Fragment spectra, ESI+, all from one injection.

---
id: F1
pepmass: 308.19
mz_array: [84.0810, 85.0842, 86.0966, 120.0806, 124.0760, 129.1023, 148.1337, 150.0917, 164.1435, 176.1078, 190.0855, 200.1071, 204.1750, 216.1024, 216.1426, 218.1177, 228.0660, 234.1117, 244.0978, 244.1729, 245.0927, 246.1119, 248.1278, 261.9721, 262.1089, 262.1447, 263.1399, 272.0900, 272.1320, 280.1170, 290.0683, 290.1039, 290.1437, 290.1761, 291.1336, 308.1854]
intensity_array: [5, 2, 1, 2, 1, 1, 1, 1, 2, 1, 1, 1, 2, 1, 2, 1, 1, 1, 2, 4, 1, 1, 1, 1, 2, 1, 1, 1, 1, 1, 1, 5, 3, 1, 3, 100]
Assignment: Small ions: 164.1435 C11H18N+, 148.1337 C7H18NO2+, 120.0806 C8H10N+, 86.0966 C5H12N+, 84.0810 C5H10N+. No formula scored well. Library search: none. Eluted at 2.5 min.

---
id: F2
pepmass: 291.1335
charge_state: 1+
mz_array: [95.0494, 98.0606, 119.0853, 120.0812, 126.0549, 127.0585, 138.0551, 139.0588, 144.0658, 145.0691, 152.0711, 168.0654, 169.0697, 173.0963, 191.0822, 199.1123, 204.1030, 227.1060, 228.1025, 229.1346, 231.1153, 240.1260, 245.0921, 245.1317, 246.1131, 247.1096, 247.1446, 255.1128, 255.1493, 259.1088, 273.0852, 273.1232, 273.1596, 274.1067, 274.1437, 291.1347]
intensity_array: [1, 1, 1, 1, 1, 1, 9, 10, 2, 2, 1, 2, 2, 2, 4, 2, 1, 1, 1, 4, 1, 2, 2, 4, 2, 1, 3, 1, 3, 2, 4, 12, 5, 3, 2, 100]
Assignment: Small ions: 168.0654 C8H10NO3+, 152.0711 C8H10NO2+, 144.0658 C6H10NO3+, 138.0551 C7H8NO2+, 126.0549 C6H8NO2+, 120.0812 C8H10N+, 119.0853 C9H11+, 98.0606 C5H8NO+, 95.0494 C6H7O+. No formula scored well. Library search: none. Eluted at 2.5 min.

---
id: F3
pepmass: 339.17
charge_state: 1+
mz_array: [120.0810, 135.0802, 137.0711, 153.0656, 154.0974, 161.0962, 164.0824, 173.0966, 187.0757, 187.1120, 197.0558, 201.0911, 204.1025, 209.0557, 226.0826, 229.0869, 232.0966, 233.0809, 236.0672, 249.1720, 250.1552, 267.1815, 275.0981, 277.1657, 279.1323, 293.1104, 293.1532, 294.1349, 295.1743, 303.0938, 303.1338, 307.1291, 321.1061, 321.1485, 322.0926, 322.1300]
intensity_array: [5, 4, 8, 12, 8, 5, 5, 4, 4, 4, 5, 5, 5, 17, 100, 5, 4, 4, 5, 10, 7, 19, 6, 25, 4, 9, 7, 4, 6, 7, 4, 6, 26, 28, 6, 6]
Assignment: Small ions: 154.0974 C7H12N3O+, 153.0656 C7H9N2O2+, 137.0711 C7H9N2O+. No formula scored well. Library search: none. Eluted at 2.5 min.

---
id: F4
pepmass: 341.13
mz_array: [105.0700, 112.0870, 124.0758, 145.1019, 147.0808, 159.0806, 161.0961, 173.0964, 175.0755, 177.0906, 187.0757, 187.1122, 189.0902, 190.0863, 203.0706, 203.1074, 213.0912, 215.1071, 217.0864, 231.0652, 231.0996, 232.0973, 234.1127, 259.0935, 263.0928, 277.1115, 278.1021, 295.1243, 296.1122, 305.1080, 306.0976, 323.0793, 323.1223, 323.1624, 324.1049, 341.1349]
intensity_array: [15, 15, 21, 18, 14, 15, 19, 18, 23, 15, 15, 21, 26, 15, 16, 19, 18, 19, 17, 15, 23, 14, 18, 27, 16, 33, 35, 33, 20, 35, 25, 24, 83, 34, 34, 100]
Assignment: Small ions: 124.0758 C7H10NO+, 112.0870 C5H10N3+, 105.0700 C8H9+. No formula scored well. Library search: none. Eluted at 2.5 min.

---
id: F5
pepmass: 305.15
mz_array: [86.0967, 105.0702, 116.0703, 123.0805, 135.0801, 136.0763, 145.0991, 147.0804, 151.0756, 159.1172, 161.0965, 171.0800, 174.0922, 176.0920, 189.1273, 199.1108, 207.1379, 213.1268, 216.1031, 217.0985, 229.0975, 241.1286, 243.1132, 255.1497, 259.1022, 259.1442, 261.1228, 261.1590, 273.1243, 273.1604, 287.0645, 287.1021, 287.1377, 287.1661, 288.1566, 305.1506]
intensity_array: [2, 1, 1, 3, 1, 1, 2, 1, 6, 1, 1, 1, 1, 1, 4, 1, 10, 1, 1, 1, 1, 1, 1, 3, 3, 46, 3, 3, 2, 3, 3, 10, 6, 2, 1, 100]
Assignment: Small ions: 151.0756 C9H11O2+, 123.0805 C8H11O+, 86.0967 C5H12N+. No formula scored well. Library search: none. Eluted at 2.5 min.

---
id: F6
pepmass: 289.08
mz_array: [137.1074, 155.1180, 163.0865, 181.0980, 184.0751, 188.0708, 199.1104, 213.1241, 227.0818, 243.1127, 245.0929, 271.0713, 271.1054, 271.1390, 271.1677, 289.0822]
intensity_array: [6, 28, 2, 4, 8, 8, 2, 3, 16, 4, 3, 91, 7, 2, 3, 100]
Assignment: Small ions: 137.1074 C8H13N2+. No formula scored well. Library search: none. Eluted at 2.6 min.

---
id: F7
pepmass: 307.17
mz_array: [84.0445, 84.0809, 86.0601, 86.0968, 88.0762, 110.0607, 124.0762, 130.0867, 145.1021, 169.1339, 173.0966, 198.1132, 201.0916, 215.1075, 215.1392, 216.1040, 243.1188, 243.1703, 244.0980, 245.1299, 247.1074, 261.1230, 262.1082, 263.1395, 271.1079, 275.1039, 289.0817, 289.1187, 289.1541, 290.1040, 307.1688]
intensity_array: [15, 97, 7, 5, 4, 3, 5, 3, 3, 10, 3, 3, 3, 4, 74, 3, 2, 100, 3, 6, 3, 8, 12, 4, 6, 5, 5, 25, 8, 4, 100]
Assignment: Small ions: 169.1339 C9H17N2O+, 86.0968 C5H12N+, 86.0601 C4H8NO+, 84.0809 C5H10N+, 84.0445 C4H6NO+. No formula scored well. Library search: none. Eluted at 2.6 min.

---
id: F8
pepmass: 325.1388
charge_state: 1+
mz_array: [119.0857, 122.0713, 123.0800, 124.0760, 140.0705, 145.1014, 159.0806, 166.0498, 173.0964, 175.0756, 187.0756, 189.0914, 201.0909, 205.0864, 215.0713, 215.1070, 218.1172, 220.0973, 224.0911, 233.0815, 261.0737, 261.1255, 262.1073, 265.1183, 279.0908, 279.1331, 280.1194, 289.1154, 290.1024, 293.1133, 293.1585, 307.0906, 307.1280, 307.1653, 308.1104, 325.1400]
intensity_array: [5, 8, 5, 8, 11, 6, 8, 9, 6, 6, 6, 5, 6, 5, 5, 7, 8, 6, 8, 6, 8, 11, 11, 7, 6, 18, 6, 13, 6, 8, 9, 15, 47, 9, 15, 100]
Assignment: Small ions: 140.0705 C7H10NO2+, 124.0760 C7H10NO+, 122.0713 C6H8N3+, 119.0857 C9H11+. No formula scored well. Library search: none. Eluted at 2.6 min.

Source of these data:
Source given for the study: environmental samples
MS platform: Q Exactive
This injection: material: seawater dissolved organic matter; extract: PPL solid-phase extraction, methanol elution; method: C18 reverse phase, positive ESI, Q Exactive; latitude and longitude as deposited: 34.85 N, 121.41 W
Study: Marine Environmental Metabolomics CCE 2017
